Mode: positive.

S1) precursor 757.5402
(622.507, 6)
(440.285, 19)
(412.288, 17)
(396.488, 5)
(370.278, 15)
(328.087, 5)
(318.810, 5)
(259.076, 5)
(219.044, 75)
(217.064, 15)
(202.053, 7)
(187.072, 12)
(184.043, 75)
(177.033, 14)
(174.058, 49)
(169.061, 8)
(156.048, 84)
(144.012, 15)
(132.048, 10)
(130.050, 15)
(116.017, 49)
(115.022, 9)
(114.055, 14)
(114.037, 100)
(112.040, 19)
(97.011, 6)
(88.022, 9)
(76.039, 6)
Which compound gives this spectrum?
Small ions: 169.061 C7H9N2O3+, 130.050 C5H8NO3+, 114.055 C5H8NO2+, 112.040 C5H6NO2+, 76.039 C2H6NO2+. Formula: undetermined. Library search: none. tR 442 s.

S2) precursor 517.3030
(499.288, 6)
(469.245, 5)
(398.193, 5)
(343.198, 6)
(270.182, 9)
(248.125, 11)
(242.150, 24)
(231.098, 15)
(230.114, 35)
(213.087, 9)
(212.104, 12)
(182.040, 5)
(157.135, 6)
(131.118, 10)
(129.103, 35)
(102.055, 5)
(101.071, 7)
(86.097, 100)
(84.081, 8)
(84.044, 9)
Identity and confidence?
Small ions: 131.118 C6H15N2O+, 129.103 C6H13N2O+, 101.071 C4H9N2O+, 86.097 C5H12N+, 84.081 C5H10N+, 84.044 C4H6NO+. Ranked ion formulas (unconfirmed): C27H41N4O6+, score 0.12. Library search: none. tR 111 s.

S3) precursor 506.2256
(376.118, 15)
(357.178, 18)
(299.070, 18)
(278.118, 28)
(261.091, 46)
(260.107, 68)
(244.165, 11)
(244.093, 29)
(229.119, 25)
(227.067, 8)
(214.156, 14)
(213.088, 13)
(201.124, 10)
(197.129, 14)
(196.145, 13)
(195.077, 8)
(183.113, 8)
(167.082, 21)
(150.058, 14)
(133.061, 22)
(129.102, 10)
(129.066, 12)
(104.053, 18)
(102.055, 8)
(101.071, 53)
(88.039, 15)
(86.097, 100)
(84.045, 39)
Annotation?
Small ions: 167.082 C8H11N2O2+, 129.066 C5H9N2O2+, 102.055 C4H8NO2+, 101.071 C4H9N2O+, 88.039 C3H6NO2+, 86.097 C5H12N+, 84.045 C4H6NO+. Ranked ion formulas (unconfirmed): C23H32N5O8+, score 0.09. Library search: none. tR 96 s.

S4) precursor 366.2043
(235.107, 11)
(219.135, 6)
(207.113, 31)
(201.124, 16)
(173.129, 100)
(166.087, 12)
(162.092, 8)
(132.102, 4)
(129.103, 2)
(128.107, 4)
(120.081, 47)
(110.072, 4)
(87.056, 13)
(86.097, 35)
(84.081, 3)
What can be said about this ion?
[M+H]+ of C18H27N3O5; a weak lead is Ser-Leu-Phe, CC(C)CC(NC(=O)C(N)CO)C(=O)NC(Cc1ccccc1)C(=O)O or something close to it. Likely class: Polypeptides. Confidence 0.53. tR 159 s.
Possible structures for C18H27N3O5 [M+H]+ (probability): Ser-Leu-Phe, CC(C)CC(NC(=O)C(N)CO)C(=O)NC(Cc1ccccc1)C(=O)O (0.26); Ser-Ile-Phe, CCC(C)C(NC(=O)C(N)CO)C(=O)NC(Cc1ccccc1)C(=O)O (0.07); other (0.67)

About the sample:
Source: Bacillus subtilis
Instrument: Q Exactive
Study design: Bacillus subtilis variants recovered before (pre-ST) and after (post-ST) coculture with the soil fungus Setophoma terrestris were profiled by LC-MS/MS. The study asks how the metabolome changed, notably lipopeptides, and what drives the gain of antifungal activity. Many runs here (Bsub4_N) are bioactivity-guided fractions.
Data set: Bacillus-Fungus interaction IV
MassIVE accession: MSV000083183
